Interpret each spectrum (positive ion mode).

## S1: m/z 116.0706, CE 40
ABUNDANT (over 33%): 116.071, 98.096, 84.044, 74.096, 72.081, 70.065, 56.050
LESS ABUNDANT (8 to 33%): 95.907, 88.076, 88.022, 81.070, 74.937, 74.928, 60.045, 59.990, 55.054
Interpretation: The ion is C5H10NO2+. May be an in-source fragment. (p = 0.98) The spectrum may be mixed. tR 6.0 min.
Peak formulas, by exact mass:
- 55.054 C4H7+ (loss of CH3NO2)
- 56.050 C3H6N+ (loss of C2H4O2)
- 60.045 C2H6NO+ (loss of C3H4O)
- 70.065 C4H8N+ (loss of CH2O2)
- 72.081 C4H10N+ (loss of CO2)
- 84.044 C4H6NO+ (loss of CH4O)
- 88.076 C4H10NO+ (loss of CO)
- 116.071 C5H10NO2+ precursor

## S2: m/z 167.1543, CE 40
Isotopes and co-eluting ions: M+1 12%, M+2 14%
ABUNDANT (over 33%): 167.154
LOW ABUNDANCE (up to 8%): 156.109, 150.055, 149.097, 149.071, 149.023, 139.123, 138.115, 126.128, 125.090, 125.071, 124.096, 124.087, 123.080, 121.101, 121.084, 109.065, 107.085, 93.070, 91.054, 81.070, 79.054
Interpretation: Best ion formula, uncertain: C10H19N2+. tR 5.9 min.

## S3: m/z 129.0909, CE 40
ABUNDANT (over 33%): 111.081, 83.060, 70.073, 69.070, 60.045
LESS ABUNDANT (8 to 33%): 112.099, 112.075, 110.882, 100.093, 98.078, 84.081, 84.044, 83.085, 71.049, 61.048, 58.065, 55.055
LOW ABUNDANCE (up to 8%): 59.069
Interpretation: Likely formula C7H12O2 ([M+H]+, ion C7H13O2+). The spectrum may be mixed. tR 6.0 min.

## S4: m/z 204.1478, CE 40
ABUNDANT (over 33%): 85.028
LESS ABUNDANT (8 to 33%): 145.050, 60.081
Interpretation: Low-mass fragments fit 60.081 C3H10N+. The spectrum may be mixed. tR 6.0 min.

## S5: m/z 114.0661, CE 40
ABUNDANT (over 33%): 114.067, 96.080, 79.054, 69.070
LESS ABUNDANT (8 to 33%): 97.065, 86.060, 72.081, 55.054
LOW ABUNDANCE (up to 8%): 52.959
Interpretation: Best ion formula, uncertain: C4H8N3O+. This spectrum alone may not be enough to confirm it. The spectrum may be mixed. tR 6.0 min.

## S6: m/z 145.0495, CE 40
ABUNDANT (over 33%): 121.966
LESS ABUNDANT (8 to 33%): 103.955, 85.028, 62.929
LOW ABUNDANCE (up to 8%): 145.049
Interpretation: Best ion formula, uncertain: C6H9O4+. Some main peaks are unassigned, so the spectrum may be mixed. The spectrum may be mixed. tR 6.1 min.

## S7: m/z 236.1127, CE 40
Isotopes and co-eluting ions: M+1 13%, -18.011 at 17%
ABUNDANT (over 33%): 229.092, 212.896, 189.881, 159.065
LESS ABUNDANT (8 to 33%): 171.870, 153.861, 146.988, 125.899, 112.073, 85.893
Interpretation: The ion is C9H18NO6+. Some main peaks are unassigned, so the spectrum may be mixed. tR 6.0 min.

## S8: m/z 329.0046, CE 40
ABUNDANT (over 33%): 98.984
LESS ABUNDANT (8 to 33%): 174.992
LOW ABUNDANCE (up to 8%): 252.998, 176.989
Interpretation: Best ion formula, uncertain: C9H19Cl3O4P+. What was isolated is the M+2 isotope of that ion. (p = 0.83). tR 6.0 min.

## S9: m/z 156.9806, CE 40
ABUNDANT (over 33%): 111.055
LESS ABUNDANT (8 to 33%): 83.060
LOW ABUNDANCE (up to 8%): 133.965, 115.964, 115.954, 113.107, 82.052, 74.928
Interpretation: Not annotated. The spectrum may be mixed. tR 6.0 min.

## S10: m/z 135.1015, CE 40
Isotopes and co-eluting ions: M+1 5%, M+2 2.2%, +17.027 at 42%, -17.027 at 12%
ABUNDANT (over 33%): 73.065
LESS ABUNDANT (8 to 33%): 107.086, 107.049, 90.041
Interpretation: Likely formula C6H14O3 ([M+H]+, ion C6H15O3+). Class: Organooxygen compounds. (p = 0.78). tR 5.9 min.
Peak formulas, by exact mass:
- 73.065 C4H9O+ (loss of C2H6O2)
Structure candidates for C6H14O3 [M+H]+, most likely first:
- 2-(2-Ethoxyethoxy)ethanol, CCOCCOCCO (0.34)
- 1-methoxy-2-(methoxymethoxy)propane, COCOC(C)COC (0.04)
- other (0.62)

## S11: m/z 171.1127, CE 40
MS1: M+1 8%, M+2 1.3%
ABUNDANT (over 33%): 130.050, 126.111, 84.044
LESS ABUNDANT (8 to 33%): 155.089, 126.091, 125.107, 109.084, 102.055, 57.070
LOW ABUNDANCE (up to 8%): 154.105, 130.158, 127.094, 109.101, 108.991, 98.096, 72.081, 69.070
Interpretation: The ion is C8H15N2O2+. Some main peaks are unassigned, so the spectrum may be mixed. tR 5.9 min.

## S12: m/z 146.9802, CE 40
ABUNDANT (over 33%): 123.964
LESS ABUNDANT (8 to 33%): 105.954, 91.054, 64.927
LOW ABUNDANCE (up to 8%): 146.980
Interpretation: Likely inorganic or metal-containing ion. This scan alone may not settle the call. (p = 0.78). tR 6.0 min.

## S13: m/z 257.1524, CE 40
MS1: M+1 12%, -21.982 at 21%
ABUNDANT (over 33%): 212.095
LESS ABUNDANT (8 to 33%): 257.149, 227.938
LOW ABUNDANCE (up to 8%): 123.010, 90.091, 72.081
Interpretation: Losses from the precursor: C2H7N to 212.095. Low-mass fragments fit 90.091 C4H12NO+, 72.081 C4H10N+. tR 6.0 min.

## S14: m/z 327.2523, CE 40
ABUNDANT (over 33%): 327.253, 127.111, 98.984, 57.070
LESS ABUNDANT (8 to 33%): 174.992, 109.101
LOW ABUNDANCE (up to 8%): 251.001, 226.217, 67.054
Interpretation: The ion is C19H35O4+. May be an in-source fragment. The spectrum may be mixed. tR 5.9 min.

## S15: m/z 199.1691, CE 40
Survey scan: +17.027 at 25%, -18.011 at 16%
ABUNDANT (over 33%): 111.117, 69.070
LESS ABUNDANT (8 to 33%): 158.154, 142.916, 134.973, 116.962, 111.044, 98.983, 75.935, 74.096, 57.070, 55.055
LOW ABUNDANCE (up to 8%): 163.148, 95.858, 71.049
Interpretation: Best ion formula, uncertain: C12H23O2+. This spectrum alone may not be enough to confirm it. (p = 0.84). tR 6.0 min.
Peak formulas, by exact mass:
- 55.055 C4H7+
- 57.070 C4H9+
- 69.070 C5H9+
- 71.049 C4H7O+
- 111.117 C8H15+ (loss of C4H8O2)
- 163.148 C12H19+ (loss of 2 H2O)
Structure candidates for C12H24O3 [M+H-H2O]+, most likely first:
- CC(C)C(=O)OCC(C)(C)C(O)C(C)C (0.12)
- other (0.88)

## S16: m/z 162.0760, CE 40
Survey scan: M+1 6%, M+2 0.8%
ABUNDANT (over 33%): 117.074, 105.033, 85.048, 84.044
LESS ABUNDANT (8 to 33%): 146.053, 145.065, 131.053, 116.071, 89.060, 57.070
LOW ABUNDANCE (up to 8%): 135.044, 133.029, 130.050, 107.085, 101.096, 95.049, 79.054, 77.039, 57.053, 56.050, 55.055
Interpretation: The ion is C6H12NO4+. Some main peaks are unassigned, so the spectrum may be mixed. tR 6.0 min.

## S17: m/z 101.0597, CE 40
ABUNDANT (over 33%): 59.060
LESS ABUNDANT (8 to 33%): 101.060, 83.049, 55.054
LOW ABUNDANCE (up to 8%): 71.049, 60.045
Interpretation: The ion is C5H9O2+. Some main peaks are unassigned, so the spectrum may be mixed. The spectrum may be mixed. tR 6.0 min.

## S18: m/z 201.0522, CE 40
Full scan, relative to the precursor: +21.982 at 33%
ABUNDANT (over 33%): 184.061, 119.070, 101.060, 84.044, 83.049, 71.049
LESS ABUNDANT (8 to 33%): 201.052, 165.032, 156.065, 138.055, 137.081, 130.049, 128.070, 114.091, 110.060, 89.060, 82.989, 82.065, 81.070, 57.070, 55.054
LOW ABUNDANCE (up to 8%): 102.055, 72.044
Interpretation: Tentatively OCC(CO)(CO)COP(O)O (C5H13O6P, [M+H]+). (p = 0.65). tR 5.9 min.
Peak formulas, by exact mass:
- 55.054 C4H7+
- 57.070 C4H9+
- 71.049 C4H7O+
- 82.989 H4O3P+
- 83.049 C5H7O+
- 89.060 C4H9O2+
- 101.060 C5H9O2+ (loss of H5O4P)
- 119.070 C5H11O3+ (loss of H3O3P)
- 165.032 C5H10O4P+ (loss of 2 H2O)
- 201.052 C5H14O6P+ precursor
Structure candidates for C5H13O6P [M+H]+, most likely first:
- OCC(CO)(CO)COP(O)O (0.65)
- other (0.35)

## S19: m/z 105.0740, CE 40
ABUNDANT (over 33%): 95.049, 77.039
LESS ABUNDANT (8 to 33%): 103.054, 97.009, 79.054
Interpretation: No confident match or formula. tR 6.0 min.

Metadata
Mass spectrometer: Thermo Q Exactive HF-X Orbitrap
Run type: pooled QC
Method: data-dependent MS/MS, positive mode
This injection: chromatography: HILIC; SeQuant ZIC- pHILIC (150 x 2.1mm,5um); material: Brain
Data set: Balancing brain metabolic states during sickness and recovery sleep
